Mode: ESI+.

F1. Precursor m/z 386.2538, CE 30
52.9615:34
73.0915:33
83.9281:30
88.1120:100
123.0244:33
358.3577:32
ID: Best ion formula, uncertain: C20H36NO6+. A better scan would help confirm this. Some main peaks are unassigned, so the spectrum may be mixed. The spectrum may be mixed. Observed at 272 s.

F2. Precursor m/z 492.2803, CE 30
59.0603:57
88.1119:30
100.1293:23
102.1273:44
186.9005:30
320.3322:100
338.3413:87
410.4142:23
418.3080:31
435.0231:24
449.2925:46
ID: By mass alone: 102.1273 C6H16N+, 88.1119 C5H14N+, 59.0603 C2H7N2+. No confident formula. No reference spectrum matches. The spectrum may be mixed. Observed at 273 s.

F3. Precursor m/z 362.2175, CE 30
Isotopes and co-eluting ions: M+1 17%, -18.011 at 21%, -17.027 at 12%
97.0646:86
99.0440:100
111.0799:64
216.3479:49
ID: Composition C17H32NO7+; not identified further. (p = 0.92). Observed at 273 s.
Candidates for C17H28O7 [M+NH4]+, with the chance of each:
- 0.26 [6-oxo-6-(2-prop-2-enoyloxyethoxy)hexyl] 6-hydroxyhexanoate, C=CC(=O)OCCOC(=O)CCCCCOC(=O)CCCCCO
- 0.10 Monic acid A, CC(=CC(=O)O)CC1OCC(CC2OC2C(C)C(C)O)C(O)C1O
- 0.64 not listed
Peak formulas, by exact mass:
- 97.0646 = C6H9O+
- 99.0440 = C5H7O2+
- 111.0799 = C7H11O+

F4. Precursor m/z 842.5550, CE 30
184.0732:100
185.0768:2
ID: Best ion formula, uncertain: C45H81NO11P+. (p = 0.58) The spectrum may be mixed. Observed at 273 s.
Peak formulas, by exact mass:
- 184.0732 = C5H15NO4P+

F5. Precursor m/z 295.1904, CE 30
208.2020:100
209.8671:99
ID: Composition C17H27O4+; not identified further. A better scan would help confirm this. The spectrum may be mixed. Observed at 273 s.

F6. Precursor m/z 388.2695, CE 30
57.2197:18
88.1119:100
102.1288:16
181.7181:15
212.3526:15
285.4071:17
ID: Best ion formula, uncertain: C20H38NO6+. A better scan would help confirm this. (p = 0.89) The spectrum may be mixed. Observed at 271 s.
Peak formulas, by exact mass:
- 88.1119 = C5H14N+

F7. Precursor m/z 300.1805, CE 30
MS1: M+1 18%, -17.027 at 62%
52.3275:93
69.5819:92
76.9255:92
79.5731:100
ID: Best ion formula, uncertain: C15H26NO5+. A better scan would help confirm this. Some main peaks are unassigned, so the spectrum may be mixed. Observed at 272 s.

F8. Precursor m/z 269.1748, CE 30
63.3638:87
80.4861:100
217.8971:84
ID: Best ion formula, uncertain: C15H25O4+. A better scan would help confirm this. Some main peaks are unassigned, so the spectrum may be mixed. The spectrum may be mixed. Observed at 272 s.

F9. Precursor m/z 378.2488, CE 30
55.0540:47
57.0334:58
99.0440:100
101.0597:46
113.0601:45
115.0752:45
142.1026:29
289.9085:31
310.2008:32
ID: Best ion formula, uncertain: C18H36NO7+. A better scan would help confirm this. (p = 0.90) The spectrum may be mixed. Observed at 273 s.
Peak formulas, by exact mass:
- 55.0540 = C4H7+
- 57.0334 = C3H5O+
- 99.0440 = C5H7O2+
- 101.0597 = C5H9O2+
- 113.0601 = C6H9O2+
- 115.0752 = C6H11O2+
- 310.2008 = C17H28NO4+

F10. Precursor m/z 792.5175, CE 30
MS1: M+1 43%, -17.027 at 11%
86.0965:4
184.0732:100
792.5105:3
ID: A weak lead: PC 36:7;O, C44H74NO9P, [M+H]+. (p = 0.67). Observed at 272 s.
Peak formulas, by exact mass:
- 184.0732 = C5H15NO4P+
- 792.5105 = precursor

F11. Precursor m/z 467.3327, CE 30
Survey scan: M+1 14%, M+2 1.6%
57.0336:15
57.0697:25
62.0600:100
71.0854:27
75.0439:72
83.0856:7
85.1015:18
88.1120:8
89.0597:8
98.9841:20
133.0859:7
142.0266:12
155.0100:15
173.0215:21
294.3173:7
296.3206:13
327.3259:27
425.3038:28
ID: Probably LPE O-18:1, C23H48NO6P, as [M+H]+. The selected precursor is its M+1 isotope peak. (p = 0.74). Observed at 272 s.

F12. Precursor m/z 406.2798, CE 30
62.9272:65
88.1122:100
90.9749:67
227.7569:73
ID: Best ion formula, uncertain: C20H40NO7+. A better scan would help confirm this. Some main peaks are unassigned, so the spectrum may be mixed. The spectrum may be mixed. Observed at 272 s.

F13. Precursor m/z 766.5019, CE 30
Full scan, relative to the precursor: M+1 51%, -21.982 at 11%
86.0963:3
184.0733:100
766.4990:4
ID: A weak lead: PC 34:6;O, C42H72NO9P, [M+H]+. (p = 0.66). Observed at 272 s.
Peak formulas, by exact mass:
- 184.0733 = C5H15NO4P+
- 766.4990 = precursor

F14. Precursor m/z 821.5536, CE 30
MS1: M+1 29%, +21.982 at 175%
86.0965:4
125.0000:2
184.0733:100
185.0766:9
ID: Probably PC 38:7;O, C46H78NO9P, as [M+H]+. The selected precursor is its M+1 isotope peak. (p = 0.73). Observed at 271 s.

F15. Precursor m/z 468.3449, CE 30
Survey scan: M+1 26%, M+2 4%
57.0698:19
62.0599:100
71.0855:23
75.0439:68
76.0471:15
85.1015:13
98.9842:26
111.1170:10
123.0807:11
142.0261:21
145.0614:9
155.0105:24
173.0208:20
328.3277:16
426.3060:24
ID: Likely formula C23H50NO6P ([M+H]+, ion C23H51NO6P+). Class: Glycerophospholipids. (p = 0.99). Observed at 273 s.
Peak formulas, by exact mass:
- 57.0698 = C4H9+
- 62.0599 = C2H8NO+
- 71.0855 = C5H11+
- 75.0439 = C3H7O2+
- 85.1015 = C6H13+
- 98.9842 = H4O4P+
- 111.1170 = C8H15+
- 123.0807 = C8H11O+
- 142.0261 = C2H9NO4P+
- 155.0105 = C3H8O5P+
- 173.0208 = C3H10O6P+

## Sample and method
Acquired on: Thermo Orbitrap ID-X Tribrid
Run type: pooled QC
Method: positive mode lipidomics, C18
Run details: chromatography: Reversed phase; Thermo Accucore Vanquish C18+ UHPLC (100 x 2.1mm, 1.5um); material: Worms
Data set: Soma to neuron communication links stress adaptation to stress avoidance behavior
